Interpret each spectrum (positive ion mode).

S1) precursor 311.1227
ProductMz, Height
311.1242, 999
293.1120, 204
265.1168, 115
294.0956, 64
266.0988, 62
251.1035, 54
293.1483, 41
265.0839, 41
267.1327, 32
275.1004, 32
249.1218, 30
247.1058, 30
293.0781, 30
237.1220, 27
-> Likely formula C14H18N2O6 ([M+H]+, ion C14H19N2O6+). Confidence 0.75. Elutes at 66 s.
Fragment ions: 311.1242 precursor; 294.0956 C14H16NO6+; 293.1120 C14H17N2O5+; 275.1004 C14H15N2O4+; 267.1327 C13H19N2O4+; 265.1168 C13H17N2O4+; 249.1218 C13H17N2O3+; 247.1058 C13H15N2O3+; 237.1220 C12H17N2O3+

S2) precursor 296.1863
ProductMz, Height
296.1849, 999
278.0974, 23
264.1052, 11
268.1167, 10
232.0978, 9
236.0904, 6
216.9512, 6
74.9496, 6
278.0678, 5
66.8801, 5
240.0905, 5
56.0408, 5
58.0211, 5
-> Tentative composition C16H26NO4+. A better scan would help confirm this. Elutes at 44 s.

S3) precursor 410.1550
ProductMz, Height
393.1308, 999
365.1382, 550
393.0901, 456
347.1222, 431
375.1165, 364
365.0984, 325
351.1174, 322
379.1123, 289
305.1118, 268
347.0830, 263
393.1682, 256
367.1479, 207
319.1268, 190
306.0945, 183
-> Losses from the precursor: CH5N to 379.1123, H2O + NH3 to 375.1165, HNCO to 367.1479. Formula: undetermined. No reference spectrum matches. Elutes at 59 s.

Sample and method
Source given for the study: environmental samples
MS platform: Q Exactive
Material: deep seawater dissolved organic matter
Setting: Eastern Tropical North Pacific, deep water (>500 m)
Study: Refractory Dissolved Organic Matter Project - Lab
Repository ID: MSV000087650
